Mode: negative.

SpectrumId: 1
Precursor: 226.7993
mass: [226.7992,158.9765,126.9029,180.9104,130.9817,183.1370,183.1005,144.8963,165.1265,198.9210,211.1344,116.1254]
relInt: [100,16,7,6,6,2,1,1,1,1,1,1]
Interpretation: Reads as inorganic or metal-containing ion. Estimated probability 0.80. Retention time: 2.7 min. CE 25.

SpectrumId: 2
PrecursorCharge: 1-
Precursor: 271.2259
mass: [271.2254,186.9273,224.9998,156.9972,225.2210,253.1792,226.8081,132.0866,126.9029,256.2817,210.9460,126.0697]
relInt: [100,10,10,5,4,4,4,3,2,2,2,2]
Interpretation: Tentative composition C16H31O3-. Retention time: 2.6 min. CE 25.

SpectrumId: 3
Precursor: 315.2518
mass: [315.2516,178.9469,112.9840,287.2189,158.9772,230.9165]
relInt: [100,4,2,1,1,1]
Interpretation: Tentative composition C18H35O4-. This scan alone may not settle the call. Retention time: 2.6 min. CE 25.

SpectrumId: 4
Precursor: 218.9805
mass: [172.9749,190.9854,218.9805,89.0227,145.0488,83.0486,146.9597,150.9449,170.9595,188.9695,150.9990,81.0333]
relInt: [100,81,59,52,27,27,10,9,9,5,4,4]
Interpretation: Reads as inorganic or metal-containing ion. Estimated probability 0.80. Retention time: 2.7 min. CE 25.

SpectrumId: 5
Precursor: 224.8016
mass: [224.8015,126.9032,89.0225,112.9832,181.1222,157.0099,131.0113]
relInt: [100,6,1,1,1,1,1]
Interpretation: Reads as inorganic or metal-containing ion. This scan alone may not settle the call. Estimated probability 0.78. Retention time: 2.7 min. CE 25.

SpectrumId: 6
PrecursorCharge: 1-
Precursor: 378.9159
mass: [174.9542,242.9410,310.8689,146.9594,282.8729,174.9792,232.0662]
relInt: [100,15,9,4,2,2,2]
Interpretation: Reads as inorganic or metal-containing ion. Estimated probability 0.80. Retention time: 2.7 min. CE 25.

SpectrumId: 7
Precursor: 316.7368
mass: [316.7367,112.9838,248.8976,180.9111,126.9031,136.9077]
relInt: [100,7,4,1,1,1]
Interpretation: Reads as inorganic or metal-containing ion. Estimated probability 0.80. Retention time: 2.6 min. CE 25.

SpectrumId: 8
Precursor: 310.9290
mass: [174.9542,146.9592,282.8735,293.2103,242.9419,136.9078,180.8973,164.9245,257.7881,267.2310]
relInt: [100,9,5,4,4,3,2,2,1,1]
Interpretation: Reads as inorganic or metal-containing ion. Estimated probability 0.80. Retention time: 2.6 min. CE 25.

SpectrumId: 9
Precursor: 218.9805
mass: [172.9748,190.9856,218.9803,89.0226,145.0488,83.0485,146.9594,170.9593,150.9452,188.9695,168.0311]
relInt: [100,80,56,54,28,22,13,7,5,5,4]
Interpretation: Reads as inorganic or metal-containing ion. Estimated probability 0.80. Retention time: 2.6 min. CE 25.

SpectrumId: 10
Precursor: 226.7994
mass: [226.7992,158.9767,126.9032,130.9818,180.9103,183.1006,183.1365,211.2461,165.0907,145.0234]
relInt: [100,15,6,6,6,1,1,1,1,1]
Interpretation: Reads as inorganic or metal-containing ion. Estimated probability 0.80. Retention time: 2.6 min. CE 25.

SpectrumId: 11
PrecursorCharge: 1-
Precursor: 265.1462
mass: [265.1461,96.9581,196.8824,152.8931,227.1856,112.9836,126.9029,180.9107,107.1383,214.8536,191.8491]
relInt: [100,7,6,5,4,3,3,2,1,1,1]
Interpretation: Reads as inorganic or metal-containing ion. Estimated probability 0.80. Retention time: 2.6 min. CE 25.

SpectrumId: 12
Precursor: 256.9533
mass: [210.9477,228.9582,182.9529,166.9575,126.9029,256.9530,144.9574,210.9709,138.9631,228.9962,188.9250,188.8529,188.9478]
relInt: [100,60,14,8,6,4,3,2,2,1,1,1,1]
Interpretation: Reads as inorganic or metal-containing ion. Estimated probability 0.80. Retention time: 2.7 min. CE 25.

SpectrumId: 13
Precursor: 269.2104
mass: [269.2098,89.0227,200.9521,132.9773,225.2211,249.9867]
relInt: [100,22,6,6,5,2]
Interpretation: Tentative composition C16H29O3-. This scan alone may not settle the call. Retention time: 2.6 min. CE 25.

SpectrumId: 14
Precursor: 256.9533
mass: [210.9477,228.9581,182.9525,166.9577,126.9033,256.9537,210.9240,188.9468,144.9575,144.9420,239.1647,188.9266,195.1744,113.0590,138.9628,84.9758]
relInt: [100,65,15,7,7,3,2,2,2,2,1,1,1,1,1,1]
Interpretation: Reads as inorganic or metal-containing ion. Estimated probability 0.80. Retention time: 2.6 min. CE 25.

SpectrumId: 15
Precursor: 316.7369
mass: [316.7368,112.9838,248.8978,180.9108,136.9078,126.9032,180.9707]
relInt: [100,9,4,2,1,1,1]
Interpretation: Reads as inorganic or metal-containing ion. Estimated probability 0.80. Retention time: 2.7 min. CE 25.

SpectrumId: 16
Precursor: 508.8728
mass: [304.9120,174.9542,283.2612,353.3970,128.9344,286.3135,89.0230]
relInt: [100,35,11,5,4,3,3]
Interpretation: Reads as inorganic or metal-containing ion. Estimated probability 0.80. Retention time: 2.6 min. CE 25.

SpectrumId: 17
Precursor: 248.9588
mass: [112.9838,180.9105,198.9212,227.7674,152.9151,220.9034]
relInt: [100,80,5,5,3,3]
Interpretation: Tentative composition C10H2O6P-. May be an in-source fragment. Much of the strong signal is not assigned to this ion. The spectrum may be mixed. Retention time: 2.7 min. CE 25.

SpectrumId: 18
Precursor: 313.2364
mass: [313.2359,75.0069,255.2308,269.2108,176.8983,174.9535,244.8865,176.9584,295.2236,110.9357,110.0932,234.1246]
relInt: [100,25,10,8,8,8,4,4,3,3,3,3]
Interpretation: Tentative composition C18H33O4-. Retention time: 2.7 min. CE 25.

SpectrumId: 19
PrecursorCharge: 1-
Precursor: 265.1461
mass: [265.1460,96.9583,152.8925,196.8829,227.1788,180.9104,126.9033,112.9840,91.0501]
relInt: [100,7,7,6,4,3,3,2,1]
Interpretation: Reads as inorganic or metal-containing ion. Estimated probability 0.80. Retention time: 2.7 min. CE 25.

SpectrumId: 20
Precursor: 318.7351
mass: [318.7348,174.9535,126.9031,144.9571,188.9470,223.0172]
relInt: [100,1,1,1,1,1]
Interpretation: Reads as inorganic or metal-containing ion. Estimated probability 0.80. Retention time: 2.6 min. CE 25.

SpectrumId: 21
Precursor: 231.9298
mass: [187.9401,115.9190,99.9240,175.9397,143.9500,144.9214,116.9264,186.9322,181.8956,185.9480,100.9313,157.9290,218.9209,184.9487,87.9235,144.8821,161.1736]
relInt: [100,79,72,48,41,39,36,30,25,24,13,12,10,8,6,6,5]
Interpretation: Reads as inorganic or metal-containing ion. Estimated probability 0.80. Retention time: 2.6 min. CE 25.

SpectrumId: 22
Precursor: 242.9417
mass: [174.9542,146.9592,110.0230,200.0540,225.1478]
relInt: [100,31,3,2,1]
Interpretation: Reads as inorganic or metal-containing ion. This scan alone may not settle the call. Estimated probability 0.78. Retention time: 2.6 min. CE 25.

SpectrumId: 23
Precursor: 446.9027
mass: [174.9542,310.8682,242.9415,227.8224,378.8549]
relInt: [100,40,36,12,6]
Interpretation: Reads as inorganic or metal-containing ion. Estimated probability 0.80. Retention time: 2.7 min. CE 25.

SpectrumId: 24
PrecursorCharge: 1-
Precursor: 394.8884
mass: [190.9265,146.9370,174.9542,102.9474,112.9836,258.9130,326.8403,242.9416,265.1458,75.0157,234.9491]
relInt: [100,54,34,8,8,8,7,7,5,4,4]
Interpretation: Reads as inorganic or metal-containing ion. Estimated probability 0.80. Retention time: 2.6 min. CE 25.

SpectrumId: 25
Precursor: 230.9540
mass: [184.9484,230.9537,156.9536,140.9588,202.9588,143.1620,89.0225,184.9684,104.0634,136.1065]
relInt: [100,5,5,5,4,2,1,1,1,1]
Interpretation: Reads as inorganic or metal-containing ion. Estimated probability 0.80. Retention time: 2.7 min. CE 25.

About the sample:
Organism: Mus musculus
Acquired on: Thermo Q Exactive Plus Orbitrap
Method: negative mode, reversed phase C18
Material: liver
Treatment: normal diet
Genotype: LBP overexpression knock-in (LBP KI/KI)
Time: 16 weeks
Sample: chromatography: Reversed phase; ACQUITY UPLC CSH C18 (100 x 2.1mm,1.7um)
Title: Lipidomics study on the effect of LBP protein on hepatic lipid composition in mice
